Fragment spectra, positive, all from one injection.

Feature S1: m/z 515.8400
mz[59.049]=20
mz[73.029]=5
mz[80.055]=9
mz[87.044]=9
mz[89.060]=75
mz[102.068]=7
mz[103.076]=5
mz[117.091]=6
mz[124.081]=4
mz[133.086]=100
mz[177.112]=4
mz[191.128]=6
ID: Small ions: 89.060 C4H9O2+, 87.044 C4H7O2+, 73.029 C3H5O2+, 59.049 C3H7O+. Possible markers: 89.060 (polyethylene glycol unit). Elutes at 16.6 min.

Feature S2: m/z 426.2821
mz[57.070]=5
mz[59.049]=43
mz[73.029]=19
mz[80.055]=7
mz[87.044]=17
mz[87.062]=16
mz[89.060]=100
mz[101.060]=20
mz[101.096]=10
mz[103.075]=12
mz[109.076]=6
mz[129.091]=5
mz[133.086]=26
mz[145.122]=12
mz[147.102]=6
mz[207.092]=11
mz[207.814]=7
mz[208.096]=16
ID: Small ions: 129.091 C7H13O2+, 109.076 C6H9N2+, 101.060 C5H9O2+, 89.060 C4H9O2+, 87.044 C4H7O2+, 73.029 C3H5O2+, 59.049 C3H7O+, 57.070 C4H9+. Possible markers: 89.060 (polyethylene glycol unit). Elutes at 16.5 min.

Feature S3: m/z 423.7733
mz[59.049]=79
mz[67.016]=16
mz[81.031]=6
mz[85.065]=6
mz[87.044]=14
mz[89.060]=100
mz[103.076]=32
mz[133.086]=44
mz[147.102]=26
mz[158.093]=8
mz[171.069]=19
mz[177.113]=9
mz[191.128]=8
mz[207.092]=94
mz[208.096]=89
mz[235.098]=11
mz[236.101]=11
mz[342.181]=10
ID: Small ions: 158.093 C6H12N3O2+, 103.076 C5H11O2+, 89.060 C4H9O2+, 87.044 C4H7O2+, 59.049 C3H7O+. Possible markers: 89.060 (polyethylene glycol unit). Elutes at 16.5 min.

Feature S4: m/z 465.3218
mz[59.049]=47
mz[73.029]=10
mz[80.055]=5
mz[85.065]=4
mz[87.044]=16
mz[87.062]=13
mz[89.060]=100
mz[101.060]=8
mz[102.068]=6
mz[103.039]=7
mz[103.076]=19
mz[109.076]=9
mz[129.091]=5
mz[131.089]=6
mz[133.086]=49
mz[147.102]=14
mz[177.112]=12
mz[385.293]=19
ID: Small ions: 133.086 C6H13O3+, 109.076 C6H9N2+, 103.076 C5H11O2+, 103.039 C4H7O3+, 101.060 C5H9O2+, 89.060 C4H9O2+, 87.044 C4H7O2+, 73.029 C3H5O2+, 59.049 C3H7O+. Possible markers: 133.086 (polyethylene glycol unit), 89.060 (polyethylene glycol unit). Ranked ion formulas (unconfirmed): C27H45O6+ 0.50. Elutes at 16.4 min.

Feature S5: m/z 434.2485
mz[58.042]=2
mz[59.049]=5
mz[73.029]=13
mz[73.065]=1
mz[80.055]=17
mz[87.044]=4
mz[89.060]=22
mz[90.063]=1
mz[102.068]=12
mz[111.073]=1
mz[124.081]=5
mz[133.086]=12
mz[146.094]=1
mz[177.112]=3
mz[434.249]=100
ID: Small ions: 133.086 C6H13O3+, 89.060 C4H9O2+, 87.044 C4H7O2+, 73.029 C3H5O2+, 59.049 C3H7O+. Possible markers: 133.086 (polyethylene glycol unit), 89.060 (polyethylene glycol unit). Elutes at 15.9 min.

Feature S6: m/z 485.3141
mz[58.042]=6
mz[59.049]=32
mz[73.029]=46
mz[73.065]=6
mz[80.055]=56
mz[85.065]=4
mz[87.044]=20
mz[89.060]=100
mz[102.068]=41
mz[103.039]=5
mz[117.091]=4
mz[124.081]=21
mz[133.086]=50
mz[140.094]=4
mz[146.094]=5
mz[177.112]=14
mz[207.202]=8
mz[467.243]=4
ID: Small ions: 103.039 C4H7O3+, 89.060 C4H9O2+, 87.044 C4H7O2+, 73.029 C3H5O2+, 59.049 C3H7O+. Possible markers: 89.060 (polyethylene glycol unit). Elutes at 16.5 min.

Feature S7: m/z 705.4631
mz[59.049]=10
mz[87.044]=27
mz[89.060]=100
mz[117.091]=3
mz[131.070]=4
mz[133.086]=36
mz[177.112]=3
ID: Small ions: 89.060 C4H9O2+, 87.044 C4H7O2+, 59.049 C3H7O+. Possible markers: 89.060 (polyethylene glycol unit). Ranked ion formulas (unconfirmed): C33H69O15+ 0.50. Elutes at 16.2 min.

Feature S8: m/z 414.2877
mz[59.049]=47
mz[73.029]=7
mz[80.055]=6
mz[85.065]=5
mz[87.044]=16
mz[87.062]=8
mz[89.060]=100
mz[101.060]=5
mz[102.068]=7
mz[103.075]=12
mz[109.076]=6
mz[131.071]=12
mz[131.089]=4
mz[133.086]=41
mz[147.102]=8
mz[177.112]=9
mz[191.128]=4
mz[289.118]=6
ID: Small ions: 147.102 C7H15O3+, 131.071 C6H11O3+, 109.076 C6H9N2+, 89.060 C4H9O2+, 87.044 C4H7O2+, 73.029 C3H5O2+, 59.049 C3H7O+. Possible markers: 89.060 (polyethylene glycol unit). Elutes at 15.9 min.

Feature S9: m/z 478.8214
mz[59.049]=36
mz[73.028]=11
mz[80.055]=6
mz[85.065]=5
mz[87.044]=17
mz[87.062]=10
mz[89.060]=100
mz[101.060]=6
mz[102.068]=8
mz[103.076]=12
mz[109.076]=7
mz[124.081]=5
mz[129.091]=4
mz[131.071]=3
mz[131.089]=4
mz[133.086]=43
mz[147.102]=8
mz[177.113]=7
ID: Small ions: 109.076 C6H9N2+, 103.076 C5H11O2+, 89.060 C4H9O2+, 87.044 C4H7O2+, 73.028 C3H5O2+, 59.049 C3H7O+. Possible markers: 89.060 (polyethylene glycol unit). Elutes at 16.6 min.

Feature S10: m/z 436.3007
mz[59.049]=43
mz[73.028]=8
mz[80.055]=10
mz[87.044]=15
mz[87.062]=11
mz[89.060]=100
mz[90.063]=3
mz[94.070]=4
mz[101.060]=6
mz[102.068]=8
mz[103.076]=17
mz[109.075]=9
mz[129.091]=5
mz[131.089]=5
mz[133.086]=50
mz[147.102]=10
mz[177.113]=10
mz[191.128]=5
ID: Small ions: 133.086 C6H13O3+, 109.075 C6H9N2+, 103.076 C5H11O2+, 101.060 C5H9O2+, 89.060 C4H9O2+, 87.044 C4H7O2+, 73.028 C3H5O2+, 59.049 C3H7O+. Possible markers: 133.086 (polyethylene glycol unit), 89.060 (polyethylene glycol unit). Elutes at 16.0 min.

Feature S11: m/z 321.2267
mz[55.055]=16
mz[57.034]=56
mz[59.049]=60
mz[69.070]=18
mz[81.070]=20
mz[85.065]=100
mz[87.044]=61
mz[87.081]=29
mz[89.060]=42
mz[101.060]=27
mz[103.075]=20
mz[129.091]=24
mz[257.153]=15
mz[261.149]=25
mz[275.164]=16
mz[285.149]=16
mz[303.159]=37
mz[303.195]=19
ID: Tentative composition C16H33O6+. Elutes at 15.9 min.
Assigned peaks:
129.091 = C7H13O2+ (C9H20O4 lost)
103.075 = C5H11O2+
101.060 = C5H9O2+
89.060 = C4H9O2+
87.081 = C5H11O+
87.044 = C4H7O2+
85.065 = C5H9O+
81.070 = C6H9+
69.070 = C5H9+
59.049 = C3H7O+
57.034 = C3H5O+
55.055 = C4H7+
Structure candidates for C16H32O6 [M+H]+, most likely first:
CC(COCC1CCCO1)OCC(C)OCC(C)OCCO, p=0.06
CC(O)COC(C)COC(C)COCCOCC1CCCO1, p=0.04
something else, p=0.90

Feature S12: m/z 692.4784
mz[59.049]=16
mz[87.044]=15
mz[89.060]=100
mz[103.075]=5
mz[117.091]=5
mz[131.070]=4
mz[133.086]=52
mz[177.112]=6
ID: Tentative composition C32H70NO14+. Likely class: Organooxygen compounds. Elutes at 16.7 min.
Assigned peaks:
177.112 = C8H17O4+
133.086 = C6H13O3+
117.091 = C6H13O2+
103.075 = C5H11O2+
89.060 = C4H9O2+
87.044 = C4H7O2+
59.049 = C3H7O+
Structure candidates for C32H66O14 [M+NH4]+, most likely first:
CC(CO)OCC(C)OCC(C)OCC(C)OCC(C)OCC(C)OCCOCCOCCOCCOCCOCCOCCO (in silico), p=0.10
something else, p=0.90

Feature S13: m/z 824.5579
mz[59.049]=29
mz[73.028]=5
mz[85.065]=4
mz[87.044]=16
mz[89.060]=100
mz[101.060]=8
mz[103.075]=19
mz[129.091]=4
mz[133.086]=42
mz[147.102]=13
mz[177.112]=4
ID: Small ions: 89.060 C4H9O2+, 87.044 C4H7O2+, 73.028 C3H5O2+, 59.049 C3H7O+. Possible markers: 89.060 (polyethylene glycol unit). Elutes at 16.5 min.

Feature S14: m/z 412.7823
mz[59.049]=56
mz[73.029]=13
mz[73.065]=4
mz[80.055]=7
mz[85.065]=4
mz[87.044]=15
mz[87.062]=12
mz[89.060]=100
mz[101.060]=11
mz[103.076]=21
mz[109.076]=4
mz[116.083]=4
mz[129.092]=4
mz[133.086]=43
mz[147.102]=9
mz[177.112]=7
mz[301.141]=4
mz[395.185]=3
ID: Small ions: 89.060 C4H9O2+, 87.044 C4H7O2+, 73.029 C3H5O2+, 59.049 C3H7O+. Possible markers: 89.060 (polyethylene glycol unit). Elutes at 16.5 min.

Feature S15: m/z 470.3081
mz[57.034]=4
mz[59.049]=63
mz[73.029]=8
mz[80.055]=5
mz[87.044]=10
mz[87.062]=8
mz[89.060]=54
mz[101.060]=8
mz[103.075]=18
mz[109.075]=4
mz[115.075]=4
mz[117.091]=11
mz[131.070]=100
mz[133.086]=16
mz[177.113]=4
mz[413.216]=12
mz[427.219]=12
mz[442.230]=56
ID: Small ions: 89.060 C4H9O2+, 87.044 C4H7O2+, 73.029 C3H5O2+, 59.049 C3H7O+. Possible markers: 89.060 (polyethylene glycol unit). Elutes at 16.6 min.

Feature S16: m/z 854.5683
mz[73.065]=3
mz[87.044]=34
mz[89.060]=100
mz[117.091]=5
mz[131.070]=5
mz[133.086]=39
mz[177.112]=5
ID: Small ions: 89.060 C4H9O2+, 87.044 C4H7O2+. Possible markers: 89.060 (polyethylene glycol unit). Elutes at 16.4 min.

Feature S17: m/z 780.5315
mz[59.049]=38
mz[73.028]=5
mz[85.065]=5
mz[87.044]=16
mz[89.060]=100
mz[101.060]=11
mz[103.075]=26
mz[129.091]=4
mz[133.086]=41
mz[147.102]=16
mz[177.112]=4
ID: Tentative composition C36H78NO16+. Elutes at 16.4 min.
Assigned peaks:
177.112 = C8H17O4+
147.102 = C7H15O3+
133.086 = C6H13O3+
129.091 = C7H13O2+
103.075 = C5H11O2+
101.060 = C5H9O2+
89.060 = C4H9O2+
87.044 = C4H7O2+
85.065 = C5H9O+
73.028 = C3H5O2+
59.049 = C3H7O+

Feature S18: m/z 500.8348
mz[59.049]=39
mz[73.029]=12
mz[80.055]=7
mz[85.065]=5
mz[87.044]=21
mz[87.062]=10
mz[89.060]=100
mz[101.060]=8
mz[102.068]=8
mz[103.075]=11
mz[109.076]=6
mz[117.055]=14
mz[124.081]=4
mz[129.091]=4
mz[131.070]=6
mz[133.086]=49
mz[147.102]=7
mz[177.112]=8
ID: Small ions: 117.055 C5H9O3+, 109.076 C6H9N2+, 89.060 C4H9O2+, 87.044 C4H7O2+, 73.029 C3H5O2+, 59.049 C3H7O+. Possible markers: 89.060 (polyethylene glycol unit). Elutes at 16.6 min.

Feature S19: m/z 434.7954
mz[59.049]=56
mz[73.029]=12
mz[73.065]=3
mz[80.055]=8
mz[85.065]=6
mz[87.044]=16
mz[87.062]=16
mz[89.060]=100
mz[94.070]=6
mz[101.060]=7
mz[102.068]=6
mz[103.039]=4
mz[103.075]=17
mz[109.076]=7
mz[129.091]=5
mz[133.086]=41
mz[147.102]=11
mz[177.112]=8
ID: Small ions: 109.076 C6H9N2+, 101.060 C5H9O2+, 89.060 C4H9O2+, 87.044 C4H7O2+, 73.029 C3H5O2+, 59.049 C3H7O+. Possible markers: 89.060 (polyethylene glycol unit). Elutes at 16.5 min.

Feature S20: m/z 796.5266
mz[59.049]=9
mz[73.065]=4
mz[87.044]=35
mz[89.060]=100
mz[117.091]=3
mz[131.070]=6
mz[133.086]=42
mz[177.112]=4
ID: C36H78NO17+; most likely C36H74O17 as [M+NH4]+. No structure assigned. Likely class: Organooxygen compounds. Elutes at 15.9 min.
Assigned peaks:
177.112 = C8H17O4+
133.086 = C6H13O3+
131.070 = C6H11O3+
89.060 = C4H9O2+
87.044 = C4H7O2+
59.049 = C3H7O+

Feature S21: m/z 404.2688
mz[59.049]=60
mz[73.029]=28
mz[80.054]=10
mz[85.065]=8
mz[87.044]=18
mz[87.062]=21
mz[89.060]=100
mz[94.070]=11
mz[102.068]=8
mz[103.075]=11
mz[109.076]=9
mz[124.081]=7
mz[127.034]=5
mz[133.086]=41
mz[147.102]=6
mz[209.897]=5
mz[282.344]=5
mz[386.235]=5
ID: Small ions: 109.076 C6H9N2+, 89.060 C4H9O2+, 87.044 C4H7O2+, 73.029 C3H5O2+, 59.049 C3H7O+. Possible markers: 89.060 (polyethylene glycol unit). Elutes at 16.4 min.

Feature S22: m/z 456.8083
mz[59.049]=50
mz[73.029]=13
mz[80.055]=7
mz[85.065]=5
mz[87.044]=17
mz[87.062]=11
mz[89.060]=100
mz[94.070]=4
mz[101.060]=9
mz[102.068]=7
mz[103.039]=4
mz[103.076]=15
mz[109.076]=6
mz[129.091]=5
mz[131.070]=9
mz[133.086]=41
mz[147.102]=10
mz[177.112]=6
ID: Small ions: 109.076 C6H9N2+, 89.060 C4H9O2+, 87.044 C4H7O2+, 73.029 C3H5O2+, 59.049 C3H7O+. Possible markers: 89.060 (polyethylene glycol unit). Elutes at 16.5 min.

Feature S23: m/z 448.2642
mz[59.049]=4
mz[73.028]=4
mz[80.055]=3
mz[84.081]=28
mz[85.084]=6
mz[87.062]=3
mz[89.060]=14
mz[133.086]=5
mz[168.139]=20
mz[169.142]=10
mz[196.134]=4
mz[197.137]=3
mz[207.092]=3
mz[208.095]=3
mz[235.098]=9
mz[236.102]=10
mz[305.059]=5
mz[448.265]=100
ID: Small ions: 89.060 C4H9O2+, 84.081 C5H10N+, 73.028 C3H5O2+, 59.049 C3H7O+. Possible markers: 89.060 (polyethylene glycol unit), 84.081 (lysine or pipecolate immonium). Elutes at 16.6 min.

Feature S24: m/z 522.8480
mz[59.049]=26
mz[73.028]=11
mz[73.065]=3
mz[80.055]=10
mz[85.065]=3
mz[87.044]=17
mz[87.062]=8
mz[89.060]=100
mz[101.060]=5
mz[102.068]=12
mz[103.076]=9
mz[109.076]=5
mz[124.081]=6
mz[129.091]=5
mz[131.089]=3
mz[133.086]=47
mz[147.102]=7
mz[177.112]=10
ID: Small ions: 109.076 C6H9N2+, 101.060 C5H9O2+, 89.060 C4H9O2+, 87.044 C4H7O2+, 73.028 C3H5O2+, 59.049 C3H7O+. Possible markers: 89.060 (polyethylene glycol unit). Elutes at 16.6 min.

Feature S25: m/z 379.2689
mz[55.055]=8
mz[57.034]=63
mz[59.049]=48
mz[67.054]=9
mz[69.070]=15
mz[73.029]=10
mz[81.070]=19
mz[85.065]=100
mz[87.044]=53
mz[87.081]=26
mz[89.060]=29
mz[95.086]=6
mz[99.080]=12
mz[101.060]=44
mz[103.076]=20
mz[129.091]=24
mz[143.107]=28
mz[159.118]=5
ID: Tentative composition C19H39O7+. This ion alone may not settle the call. Elutes at 16.7 min.
Assigned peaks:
159.118 = C12H15+
143.107 = C8H15O2+
129.091 = C7H13O2+
103.076 = C5H11O2+
101.060 = C5H9O2+
99.080 = C6H11O+
95.086 = C7H11+
89.060 = C4H9O2+
87.081 = C5H11O+
87.044 = C4H7O2+
85.065 = C5H9O+
81.070 = C6H9+
73.029 = C3H5O2+
69.070 = C5H9+
67.054 = C5H7+
59.049 = C3H7O+
57.034 = C3H5O+
55.055 = C4H7+

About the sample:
MS platform: Q Exactive HF
Method: LC-HRMS Q Exactive HF, positive mode
Material: river surface water
Setting: river, Luxembourg monitoring
Extract: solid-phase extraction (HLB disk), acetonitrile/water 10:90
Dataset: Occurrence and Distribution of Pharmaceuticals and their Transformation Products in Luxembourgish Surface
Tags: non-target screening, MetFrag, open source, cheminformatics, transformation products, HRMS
